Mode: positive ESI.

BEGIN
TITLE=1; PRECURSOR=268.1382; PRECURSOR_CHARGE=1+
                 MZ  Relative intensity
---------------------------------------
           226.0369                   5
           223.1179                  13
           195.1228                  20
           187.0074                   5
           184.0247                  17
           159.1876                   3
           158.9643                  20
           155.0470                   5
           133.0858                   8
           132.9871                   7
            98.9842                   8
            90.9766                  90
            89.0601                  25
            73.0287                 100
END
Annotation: C10H22NO7+; most likely C10H18O7 as [M+NH4]+. No structure assigned. Likely class: Carboxylic acids and derivatives. This scan alone may not settle the call. Confidence 0.90. RT 7.0 min.
Peak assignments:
- 223.1179 C9H19O6+
- 195.1228 C8H19O5+
- 133.0858 C6H13O3+
- 89.0601 C4H9O2+
- 73.0287 C3H5O2+
Ranked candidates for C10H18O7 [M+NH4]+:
- 2-[2-[2-(2-formyloxyethoxy)ethoxy]ethoxy]ethyl formate, O=COCCOCCOCCOCCOC=O 0.40
- O=CC(=O)OCCOCCOCCOCCO (in silico) 0.05
- other 0.55

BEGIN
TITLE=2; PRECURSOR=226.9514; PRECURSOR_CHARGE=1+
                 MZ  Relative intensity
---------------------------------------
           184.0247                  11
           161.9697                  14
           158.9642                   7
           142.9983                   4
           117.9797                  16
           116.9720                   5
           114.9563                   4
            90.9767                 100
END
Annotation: Likely inorganic or metal-containing ion. Confidence 0.80. RT 7.0 min.

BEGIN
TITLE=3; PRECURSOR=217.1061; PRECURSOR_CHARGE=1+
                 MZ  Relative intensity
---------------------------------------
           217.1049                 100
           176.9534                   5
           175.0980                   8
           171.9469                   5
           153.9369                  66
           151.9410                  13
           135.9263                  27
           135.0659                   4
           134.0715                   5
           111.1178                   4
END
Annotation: Likely inorganic or metal-containing ion. Confidence 0.80. RT 6.8 min.

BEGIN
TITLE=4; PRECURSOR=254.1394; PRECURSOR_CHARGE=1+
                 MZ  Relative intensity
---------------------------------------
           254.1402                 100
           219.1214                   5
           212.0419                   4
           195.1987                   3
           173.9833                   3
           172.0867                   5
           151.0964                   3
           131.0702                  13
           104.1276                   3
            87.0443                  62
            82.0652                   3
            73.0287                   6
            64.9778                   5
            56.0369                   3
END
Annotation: Low-mass fragments fit 172.0867 C10H10N3+, 131.0702 C6H11O3+, 87.0443 C4H7O2+, 73.0287 C3H5O2+. Formula candidates: C13H20NO4+, score 0.28. RT 6.9 min.

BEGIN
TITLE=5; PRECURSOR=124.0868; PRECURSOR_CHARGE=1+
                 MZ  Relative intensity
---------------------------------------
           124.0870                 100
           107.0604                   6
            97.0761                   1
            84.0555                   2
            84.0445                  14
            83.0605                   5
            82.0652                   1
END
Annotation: Composition C6H10N3+; not identified further. RT 6.8 min.

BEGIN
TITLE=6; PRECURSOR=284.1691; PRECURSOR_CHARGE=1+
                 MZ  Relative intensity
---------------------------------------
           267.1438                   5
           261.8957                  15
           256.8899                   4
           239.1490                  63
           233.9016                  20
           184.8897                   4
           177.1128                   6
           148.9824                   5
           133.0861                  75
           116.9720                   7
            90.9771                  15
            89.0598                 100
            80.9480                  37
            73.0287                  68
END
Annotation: C11H26NO7+; most likely C11H22O7 as [M+NH4]+. No structure assigned. Likely class: Carboxylic acids and derivatives. Confidence 0.90. RT 7.0 min.
Peak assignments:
- 267.1438 C11H23O7+
- 239.1490 C10H23O6+
- 177.1128 C8H17O4+
- 133.0861 C6H13O3+
- 89.0598 C4H9O2+
- 73.0287 C3H5O2+
Ranked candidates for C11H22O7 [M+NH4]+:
- O=COCCOCCOCCOCCOCCO (in silico) 0.18
- other 0.82

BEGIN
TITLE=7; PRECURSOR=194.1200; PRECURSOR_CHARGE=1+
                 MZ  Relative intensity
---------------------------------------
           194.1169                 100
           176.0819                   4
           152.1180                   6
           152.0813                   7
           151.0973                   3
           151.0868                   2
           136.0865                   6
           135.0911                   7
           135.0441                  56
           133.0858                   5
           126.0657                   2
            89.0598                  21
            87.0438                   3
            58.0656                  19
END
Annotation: C11H16NO2+; most likely C11H15NO2 as [M+H]+. No structure assigned. Confidence 0.89. RT 6.9 min.
Peak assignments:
- 194.1169 C11H16NO2+ precursor
- 135.0441 C8H7O2+
- 87.0438 C4H7O2+
- 58.0656 C3H8N+

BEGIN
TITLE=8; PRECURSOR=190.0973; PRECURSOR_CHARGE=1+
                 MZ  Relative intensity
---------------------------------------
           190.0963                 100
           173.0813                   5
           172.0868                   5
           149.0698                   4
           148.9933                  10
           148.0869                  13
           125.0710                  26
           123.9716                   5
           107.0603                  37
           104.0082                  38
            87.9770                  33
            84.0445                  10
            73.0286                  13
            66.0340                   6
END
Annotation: Best ion formula, uncertain: C10H12N3O+. RT 6.9 min.

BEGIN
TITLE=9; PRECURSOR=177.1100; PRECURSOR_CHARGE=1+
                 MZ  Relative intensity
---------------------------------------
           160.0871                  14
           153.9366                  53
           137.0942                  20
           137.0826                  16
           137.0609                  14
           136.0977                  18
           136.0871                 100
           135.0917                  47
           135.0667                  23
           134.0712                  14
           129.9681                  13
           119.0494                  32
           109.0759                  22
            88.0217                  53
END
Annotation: Low-mass fragments fit 109.0759 C6H9N2+. RT 6.9 min.

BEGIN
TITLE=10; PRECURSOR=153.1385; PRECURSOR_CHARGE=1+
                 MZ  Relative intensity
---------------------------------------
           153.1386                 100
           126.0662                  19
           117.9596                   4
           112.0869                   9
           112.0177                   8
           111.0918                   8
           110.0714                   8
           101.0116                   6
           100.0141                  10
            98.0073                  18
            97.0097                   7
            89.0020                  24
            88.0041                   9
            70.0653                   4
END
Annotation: Best ion formula, uncertain: C9H17N2+. This scan alone may not settle the call. RT 7.0 min.

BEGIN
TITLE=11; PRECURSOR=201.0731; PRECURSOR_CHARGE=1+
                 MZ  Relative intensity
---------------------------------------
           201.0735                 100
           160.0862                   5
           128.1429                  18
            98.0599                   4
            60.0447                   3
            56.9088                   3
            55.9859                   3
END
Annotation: Low-mass fragments fit 60.0447 C2H6NO+. RT 6.8 min.

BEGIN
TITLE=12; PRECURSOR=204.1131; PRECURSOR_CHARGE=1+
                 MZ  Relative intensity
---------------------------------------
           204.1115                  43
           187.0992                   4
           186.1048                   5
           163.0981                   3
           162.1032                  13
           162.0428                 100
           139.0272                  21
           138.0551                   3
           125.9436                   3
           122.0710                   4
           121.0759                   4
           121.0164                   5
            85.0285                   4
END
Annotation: Best ion formula, uncertain: C11H14N3O+. The call may need more than this one scan. Some main peaks are unassigned, so the spectrum may be mixed. RT 6.8 min.

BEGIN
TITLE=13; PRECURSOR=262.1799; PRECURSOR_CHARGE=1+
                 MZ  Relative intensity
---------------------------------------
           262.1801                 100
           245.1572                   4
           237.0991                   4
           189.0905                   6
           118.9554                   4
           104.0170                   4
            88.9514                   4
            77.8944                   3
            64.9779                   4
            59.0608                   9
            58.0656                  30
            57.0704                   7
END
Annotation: Best ion formula, uncertain: C16H24NO2+. This scan alone may not settle the call. Confidence 0.89. RT 6.9 min.
Peak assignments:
- 262.1801 C16H24NO2+ precursor
- 189.0905 C12H13O2+
- 58.0656 C3H8N+
- 57.0704 C4H9+
Ranked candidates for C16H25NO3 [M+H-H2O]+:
- Axomadol, COc1cccc(C2(O)CC(O)CCC2CN(C)C)c1 0.30
- other 0.70

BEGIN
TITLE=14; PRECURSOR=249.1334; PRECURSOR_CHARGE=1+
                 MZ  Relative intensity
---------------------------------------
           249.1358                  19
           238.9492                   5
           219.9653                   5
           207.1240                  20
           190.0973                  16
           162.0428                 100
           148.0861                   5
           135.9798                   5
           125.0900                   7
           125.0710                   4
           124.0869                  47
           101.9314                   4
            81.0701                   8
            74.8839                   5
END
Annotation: Precursor loses C2H2O to 207.1240. Low-mass fragments fit 124.0869 C6H10N3+, 81.0701 C6H9+. Formula candidates: C12H17N4O2+, score 0.15. RT 7.0 min.

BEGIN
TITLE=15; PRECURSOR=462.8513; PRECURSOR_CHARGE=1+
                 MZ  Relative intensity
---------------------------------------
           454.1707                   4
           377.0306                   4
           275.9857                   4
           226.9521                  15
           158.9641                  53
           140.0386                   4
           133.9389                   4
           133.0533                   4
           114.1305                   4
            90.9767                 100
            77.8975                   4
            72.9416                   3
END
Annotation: Likely salt cluster ion: C4H8O10Cl2Na6K+. Confidence 0.87. RT 7.0 min.

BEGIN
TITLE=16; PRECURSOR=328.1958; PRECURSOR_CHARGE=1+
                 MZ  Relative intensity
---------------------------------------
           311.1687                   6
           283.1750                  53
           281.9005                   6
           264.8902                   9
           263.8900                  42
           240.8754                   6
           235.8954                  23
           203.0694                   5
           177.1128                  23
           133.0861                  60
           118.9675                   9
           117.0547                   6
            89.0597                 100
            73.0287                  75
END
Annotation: Likely O=COCCOCCOCCOCCOCCOCCO (C13H26O8, [M+NH4]+). Likely class: Carboxylic acids and derivatives. Confidence 0.73. RT 6.8 min.
Peak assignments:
- 311.1687 C13H27O8+
- 283.1750 C12H27O7+
- 177.1128 C8H17O4+ (*CCOCCOCCOCCO)
- 133.0861 C6H13O3+ (*CCOCCOCCO)
- 117.0547 C5H9O3+
- 89.0597 C4H9O2+ (*CCOCCO)
- 73.0287 C3H5O2+
Ranked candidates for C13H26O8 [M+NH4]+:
- O=COCCOCCOCCOCCOCCOCCO 0.73
- other 0.27

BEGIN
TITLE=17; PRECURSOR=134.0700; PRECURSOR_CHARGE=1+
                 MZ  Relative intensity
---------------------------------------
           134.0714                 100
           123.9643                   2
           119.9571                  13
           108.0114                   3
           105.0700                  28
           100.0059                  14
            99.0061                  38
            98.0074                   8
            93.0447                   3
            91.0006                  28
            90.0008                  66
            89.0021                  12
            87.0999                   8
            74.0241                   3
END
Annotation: Low-mass fragments fit 74.0241 C2H4NO2+. RT 6.9 min.

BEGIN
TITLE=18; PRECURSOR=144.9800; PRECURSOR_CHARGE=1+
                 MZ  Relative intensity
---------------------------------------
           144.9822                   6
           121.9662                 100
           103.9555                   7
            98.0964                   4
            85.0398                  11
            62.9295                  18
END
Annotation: Likely inorganic or metal-containing ion. This scan alone may not settle the call. Confidence 0.78. RT 6.9 min.

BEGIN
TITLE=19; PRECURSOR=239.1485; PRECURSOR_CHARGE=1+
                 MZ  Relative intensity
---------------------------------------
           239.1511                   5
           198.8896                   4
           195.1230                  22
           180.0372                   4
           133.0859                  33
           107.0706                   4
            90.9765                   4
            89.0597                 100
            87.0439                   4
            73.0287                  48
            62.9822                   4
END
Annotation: Likely pentaethylene glycol, OCCOCCOCCOCCOCCO (C10H22O6, [M+H]+). Likely class: Organooxygen compounds. Confidence 0.87. RT 7.0 min.
Peak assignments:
- 239.1511 C10H23O6+ precursor
- 195.1230 C8H19O5+
- 133.0859 C6H13O3+ (*CCOCCOCCO)
- 89.0597 C4H9O2+ (*CCOCCO)
- 87.0439 C4H7O2+
- 73.0287 C3H5O2+
Ranked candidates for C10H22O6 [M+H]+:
- pentaethylene glycol, OCCOCCOCCOCCOCCO 0.87
- other 0.13

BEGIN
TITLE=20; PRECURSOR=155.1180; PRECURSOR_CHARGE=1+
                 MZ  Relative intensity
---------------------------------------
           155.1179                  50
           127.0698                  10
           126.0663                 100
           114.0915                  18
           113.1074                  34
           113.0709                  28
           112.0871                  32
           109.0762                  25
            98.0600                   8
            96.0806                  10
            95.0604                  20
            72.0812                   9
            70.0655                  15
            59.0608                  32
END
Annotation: C8H15N2O+; most likely C8H14N2O as [M+H]+. No structure assigned. Confidence 0.76. RT 6.9 min.
Peak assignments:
- 155.1179 C8H15N2O+ precursor
- 114.0915 C6H12NO+
- 113.1074 C6H13N2+
- 113.0709 C5H9N2O+
- 109.0762 C6H9N2+
- 98.0600 C5H8NO+
- 96.0806 C6H10N+
- 95.0604 C5H7N2+
- 72.0812 C4H10N+
- 70.0655 C4H8N+
- 59.0608 C2H7N2+

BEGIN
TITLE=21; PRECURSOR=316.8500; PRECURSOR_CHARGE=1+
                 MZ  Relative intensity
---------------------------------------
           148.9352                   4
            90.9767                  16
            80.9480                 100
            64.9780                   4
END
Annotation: Likely inorganic or metal-containing ion. Confidence 0.80. RT 7.0 min.

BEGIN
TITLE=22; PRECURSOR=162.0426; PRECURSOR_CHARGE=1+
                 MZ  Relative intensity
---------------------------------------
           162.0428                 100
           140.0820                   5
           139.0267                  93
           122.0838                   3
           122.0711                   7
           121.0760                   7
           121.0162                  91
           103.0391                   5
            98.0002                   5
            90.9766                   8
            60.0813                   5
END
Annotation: Composition C6H9KN3+; not identified further. Another ion of the same compound would help confirm this. RT 6.9 min.

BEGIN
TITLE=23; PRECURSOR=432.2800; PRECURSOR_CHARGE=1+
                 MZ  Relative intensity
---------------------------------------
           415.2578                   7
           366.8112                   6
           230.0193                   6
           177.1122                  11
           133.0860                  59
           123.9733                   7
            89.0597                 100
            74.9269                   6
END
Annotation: Likely Nonaethylene glycol, OCCOCCOCCOCCOCCOCCOCCOCCOCCO (C18H38O10, [M+NH4]+). Likely class: Organooxygen compounds. Confidence 0.86. RT 6.9 min.
Peak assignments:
- 177.1122 C8H17O4+ (*CCOCCOCCOCCO)
- 133.0860 C6H13O3+ (*CCOCCOCCO)
- 89.0597 C4H9O2+ (*CCOCCO)
Ranked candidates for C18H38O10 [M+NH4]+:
- Nonaethylene glycol, OCCOCCOCCOCCOCCOCCOCCOCCOCCO 0.86
- other 0.14

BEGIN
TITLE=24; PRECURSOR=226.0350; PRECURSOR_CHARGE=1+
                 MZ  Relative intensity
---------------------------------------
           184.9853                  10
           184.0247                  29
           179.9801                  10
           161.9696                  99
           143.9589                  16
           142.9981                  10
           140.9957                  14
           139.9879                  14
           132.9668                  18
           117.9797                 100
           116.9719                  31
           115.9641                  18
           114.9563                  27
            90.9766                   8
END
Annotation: Likely inorganic or metal-containing ion. This scan alone may not settle the call. Confidence 0.78. RT 6.9 min.

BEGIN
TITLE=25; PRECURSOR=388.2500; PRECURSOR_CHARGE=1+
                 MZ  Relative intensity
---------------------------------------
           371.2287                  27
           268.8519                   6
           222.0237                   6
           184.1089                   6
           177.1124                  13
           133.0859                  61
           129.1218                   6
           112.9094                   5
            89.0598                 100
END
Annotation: Low-mass fragments fit 133.0859 C6H13O3+, 89.0598 C4H9O2+. Formula candidates: C20H38NO4S+, score 0.29. RT 6.9 min.

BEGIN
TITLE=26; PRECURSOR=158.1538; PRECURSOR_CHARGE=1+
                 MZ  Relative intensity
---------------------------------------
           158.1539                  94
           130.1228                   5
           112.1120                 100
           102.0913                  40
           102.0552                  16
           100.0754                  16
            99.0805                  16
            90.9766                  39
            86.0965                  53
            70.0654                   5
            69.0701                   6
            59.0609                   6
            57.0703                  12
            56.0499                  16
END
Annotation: C9H20NO+; most likely C9H19NO as [M+H]+. No structure assigned. Confidence 0.88. RT 6.9 min.
Peak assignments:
- 158.1539 C9H20NO+ precursor
- 130.1228 C7H16NO+
- 112.1120 C7H14N+
- 102.0913 C5H12NO+
- 100.0754 C5H10NO+
- 99.0805 C6H11O+
- 86.0965 C5H12N+
- 70.0654 C4H8N+
- 69.0701 C5H9+
- 57.0703 C4H9+
- 56.0499 C3H6N+

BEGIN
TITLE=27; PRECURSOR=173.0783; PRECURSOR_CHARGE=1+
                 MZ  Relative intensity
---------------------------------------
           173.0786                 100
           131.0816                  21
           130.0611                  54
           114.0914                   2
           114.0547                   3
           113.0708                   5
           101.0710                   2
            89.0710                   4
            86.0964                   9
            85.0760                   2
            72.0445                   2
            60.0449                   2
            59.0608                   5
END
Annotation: Low-mass fragments fit 131.0816 C5H11N2O2+, 113.0708 C5H9N2O+. RT 7.1 min.

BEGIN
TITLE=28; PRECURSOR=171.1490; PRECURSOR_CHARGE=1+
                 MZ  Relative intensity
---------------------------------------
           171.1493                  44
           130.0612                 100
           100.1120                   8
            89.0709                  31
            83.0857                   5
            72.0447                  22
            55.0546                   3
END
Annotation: C9H19N2O+; most likely C9H18N2O as [M+H]+. No structure assigned. Some main peaks are unassigned, so the spectrum may be mixed. RT 6.8 min.

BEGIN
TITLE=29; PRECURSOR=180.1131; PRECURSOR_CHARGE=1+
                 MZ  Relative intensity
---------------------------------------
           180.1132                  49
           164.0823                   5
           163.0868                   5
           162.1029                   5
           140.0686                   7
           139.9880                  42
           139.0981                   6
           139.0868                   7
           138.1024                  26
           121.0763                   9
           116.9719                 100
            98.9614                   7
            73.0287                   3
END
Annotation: C9H14N3O+; most likely C9H13N3O as [M+H]+. No structure assigned. Some main peaks are unassigned, so the spectrum may be mixed. RT 7.0 min.

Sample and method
Source given for the study: environmental samples
MS platform: Q Exactive
Preparation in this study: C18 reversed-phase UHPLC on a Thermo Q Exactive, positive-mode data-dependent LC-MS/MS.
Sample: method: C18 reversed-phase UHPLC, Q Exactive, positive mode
Title: EMP 500 Metabolomics
Tags: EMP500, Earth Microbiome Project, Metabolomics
